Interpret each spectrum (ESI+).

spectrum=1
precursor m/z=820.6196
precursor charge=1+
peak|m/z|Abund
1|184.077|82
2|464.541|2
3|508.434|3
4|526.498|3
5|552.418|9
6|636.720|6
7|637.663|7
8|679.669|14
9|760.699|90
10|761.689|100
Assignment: Best ion formula, uncertain: C48H87NO7P+. This scan alone may not settle the call. Much of the strong signal is not assigned to this ion. It comes off at 21.6 min.

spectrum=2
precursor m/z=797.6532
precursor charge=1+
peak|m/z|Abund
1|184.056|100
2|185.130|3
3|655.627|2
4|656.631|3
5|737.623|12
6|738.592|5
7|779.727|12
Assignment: Best ion formula, uncertain: C46H90N2O6P+. This scan alone may not settle the call. Much of the strong signal is not assigned to this ion. It comes off at 21.7 min.

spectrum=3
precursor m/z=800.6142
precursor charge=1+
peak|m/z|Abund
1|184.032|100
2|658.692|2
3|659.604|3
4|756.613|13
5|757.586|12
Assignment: The ion is C45H87NO8P+. This scan alone may not settle the call. It comes off at 21.7 min.

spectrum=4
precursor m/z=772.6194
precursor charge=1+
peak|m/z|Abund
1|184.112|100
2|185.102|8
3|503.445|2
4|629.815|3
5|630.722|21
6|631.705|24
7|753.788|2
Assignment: Best ion formula, uncertain: C44H87NO7P+. Estimated probability 0.82. It comes off at 21.7 min.
Annotated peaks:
  184.112 C13H14N+

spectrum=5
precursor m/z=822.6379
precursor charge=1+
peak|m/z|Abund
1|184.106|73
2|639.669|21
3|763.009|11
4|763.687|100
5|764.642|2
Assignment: Best ion formula, uncertain: C48H89NO7P+. This scan alone may not settle the call. Much of the strong signal is not assigned to this ion. It comes off at 21.7 min.

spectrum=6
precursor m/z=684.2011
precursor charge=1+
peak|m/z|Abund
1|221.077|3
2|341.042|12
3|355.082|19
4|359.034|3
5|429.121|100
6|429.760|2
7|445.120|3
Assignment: Reads as siloxane background ion. This scan alone may not settle the call. Estimated probability 0.93. It comes off at 21.8 min.

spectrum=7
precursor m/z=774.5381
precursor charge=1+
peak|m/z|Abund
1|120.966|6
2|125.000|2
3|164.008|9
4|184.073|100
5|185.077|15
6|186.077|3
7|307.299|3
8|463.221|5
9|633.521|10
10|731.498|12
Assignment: Best ion formula, uncertain: C43H78NNaO7P+. This scan alone may not settle the call. Estimated probability 0.71. It comes off at 21.9 min.
Annotated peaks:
  731.498 C41H73NaO7P+ (loss of C2H5N)
  463.221 C23H37NaO6P+
  164.008 C2H8NNaO4P+

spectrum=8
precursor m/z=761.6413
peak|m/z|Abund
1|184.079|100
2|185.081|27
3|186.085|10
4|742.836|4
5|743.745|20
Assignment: Best ion formula, uncertain: C43H88N2O6P+. What was isolated is the M+2 isotope of that ion. It comes off at 22.1 min.

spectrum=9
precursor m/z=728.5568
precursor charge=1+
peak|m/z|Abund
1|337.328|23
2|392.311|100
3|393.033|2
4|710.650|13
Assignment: Best ion formula, uncertain: C41H79NO7P+. This scan alone may not settle the call. It comes off at 22.1 min.

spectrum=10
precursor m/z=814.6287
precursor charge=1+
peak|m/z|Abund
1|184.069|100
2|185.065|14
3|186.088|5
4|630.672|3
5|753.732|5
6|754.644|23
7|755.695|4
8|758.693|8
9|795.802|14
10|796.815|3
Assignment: The ion is C46H89NO8P+. Much of the strong signal is not assigned to this ion. It comes off at 22.1 min.

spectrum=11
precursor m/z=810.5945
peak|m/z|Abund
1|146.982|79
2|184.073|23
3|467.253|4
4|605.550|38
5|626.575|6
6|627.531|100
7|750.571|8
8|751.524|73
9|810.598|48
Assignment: Best ion formula, uncertain: C44H86NNaO8P+. This scan alone may not settle the call. Estimated probability 0.82. It comes off at 22.2 min.
Annotated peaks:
  810.598 C44H86NNaO8P+ (precursor)
  751.524 C41H77NaO8P+ (loss of C3H9N)
  605.550 C39H73O4+
  467.253 C23H41NaO6P+
  146.982 C2H5NaO4P+

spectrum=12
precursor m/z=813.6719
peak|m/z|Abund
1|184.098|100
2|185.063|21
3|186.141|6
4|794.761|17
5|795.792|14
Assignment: A weak lead: SM 42:3;O2, C47H91N2O6P, [M+H]+. What was isolated is the M+2 isotope of that ion. Estimated probability 0.54. It comes off at 22.3 min.

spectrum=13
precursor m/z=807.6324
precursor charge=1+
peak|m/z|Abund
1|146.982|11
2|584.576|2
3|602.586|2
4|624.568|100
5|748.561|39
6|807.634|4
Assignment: A weak lead: SM 40:2;O2, C45H89N2O6P, [M+Na]+. Estimated probability 0.51. It comes off at 22.3 min.
Annotated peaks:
  807.634 C45H89N2NaO6P+ (precursor)
  748.561 C42H80NNaO6P+ (loss of C3H9N)
  146.982 C2H5NaO4P+

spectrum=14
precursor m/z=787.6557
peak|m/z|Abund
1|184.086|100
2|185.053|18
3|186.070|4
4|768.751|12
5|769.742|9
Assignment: Best ion formula, uncertain: C45H90N2O6P+. What was isolated is the M+2 isotope of that ion. Estimated probability 0.56. It comes off at 22.4 min.

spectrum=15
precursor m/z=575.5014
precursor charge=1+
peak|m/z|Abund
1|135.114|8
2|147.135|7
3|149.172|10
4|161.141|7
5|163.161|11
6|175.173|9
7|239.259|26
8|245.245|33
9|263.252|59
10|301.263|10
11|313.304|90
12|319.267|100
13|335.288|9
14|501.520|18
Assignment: Best ion formula, uncertain: C37H67O4+. Much of the strong signal is not assigned to this ion. It comes off at 22.4 min.

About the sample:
Species: Homo sapiens
Acquired on: LTQ Velos ETD
This injection: clinical group: reference population, no known metabolic disease; method: LC-MS/MS lipidomics positive mode; material: blood plasma
Dataset: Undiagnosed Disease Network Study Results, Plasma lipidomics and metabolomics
